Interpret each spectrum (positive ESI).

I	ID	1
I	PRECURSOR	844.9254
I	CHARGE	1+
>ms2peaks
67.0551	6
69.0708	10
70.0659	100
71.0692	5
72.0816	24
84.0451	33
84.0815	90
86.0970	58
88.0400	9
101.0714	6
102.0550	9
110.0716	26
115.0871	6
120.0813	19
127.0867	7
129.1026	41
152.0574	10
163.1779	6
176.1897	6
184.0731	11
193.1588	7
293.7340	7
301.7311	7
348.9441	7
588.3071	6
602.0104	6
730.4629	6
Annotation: Small ions: 120.0813 C8H10N+, 110.0716 C5H8N3+, 86.0970 C5H12N+, 84.0815 C5H10N+, 84.0451 C4H6NO+, 72.0816 C4H10N+, 70.0659 C4H8N+, 69.0708 C5H9+. Often a marker: 120.0813 (phenylalanine immonium), 110.0716 (histidine immonium), 84.0815 (lysine or pipecolate immonium); isomers are possible. No formula scored well. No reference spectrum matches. Retention time: 5.9 min.

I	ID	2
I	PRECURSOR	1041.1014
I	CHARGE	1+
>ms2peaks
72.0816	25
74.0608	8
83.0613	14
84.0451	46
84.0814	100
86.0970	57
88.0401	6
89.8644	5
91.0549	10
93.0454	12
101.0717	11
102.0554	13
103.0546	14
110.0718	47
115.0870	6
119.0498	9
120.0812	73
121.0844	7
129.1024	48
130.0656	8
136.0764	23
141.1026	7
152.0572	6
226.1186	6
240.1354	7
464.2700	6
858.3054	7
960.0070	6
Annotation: Small ions: 136.0764 C8H10NO+, 120.0812 C8H10N+, 110.0718 C5H8N3+, 86.0970 C5H12N+, 84.0814 C5H10N+, 84.0451 C4H6NO+, 83.0613 C4H7N2+, 72.0816 C4H10N+. Often a marker: 136.0764 (tyrosine immonium), 120.0812 (phenylalanine immonium), 110.0718 (histidine immonium); isomers are possible. No formula scored well. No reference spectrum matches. Retention time: 5.9 min.

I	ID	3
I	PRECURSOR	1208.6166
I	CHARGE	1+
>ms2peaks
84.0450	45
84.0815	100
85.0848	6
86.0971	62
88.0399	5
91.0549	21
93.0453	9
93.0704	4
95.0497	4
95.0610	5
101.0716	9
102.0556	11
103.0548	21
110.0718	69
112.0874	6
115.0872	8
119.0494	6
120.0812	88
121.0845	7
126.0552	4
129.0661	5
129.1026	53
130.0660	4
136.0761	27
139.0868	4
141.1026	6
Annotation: Small ions: 136.0761 C8H10NO+, 120.0812 C8H10N+, 110.0718 C5H8N3+, 103.0548 C8H7+, 91.0549 C7H7+, 86.0971 C5H12N+, 84.0815 C5H10N+, 84.0450 C4H6NO+. Often a marker: 136.0761 (tyrosine immonium), 120.0812 (phenylalanine immonium), 110.0718 (histidine immonium); isomers are possible. No formula scored well. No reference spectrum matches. Retention time: 5.9 min.

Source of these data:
Organism: Mus musculus
Acquired on: Q Exactive Plus
Study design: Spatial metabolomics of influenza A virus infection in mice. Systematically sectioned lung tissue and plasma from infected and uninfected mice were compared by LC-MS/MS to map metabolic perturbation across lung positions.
Sample: extract: methanol-water then dichloromethane-methanol; latitude and longitude as deposited: 35.19 N, 97.44 W; health: healthy; material: lung tissue; method: C8 reverse phase, positive polarity, ddMS2, Q Exactive Plus; treatment: uninfected control
Data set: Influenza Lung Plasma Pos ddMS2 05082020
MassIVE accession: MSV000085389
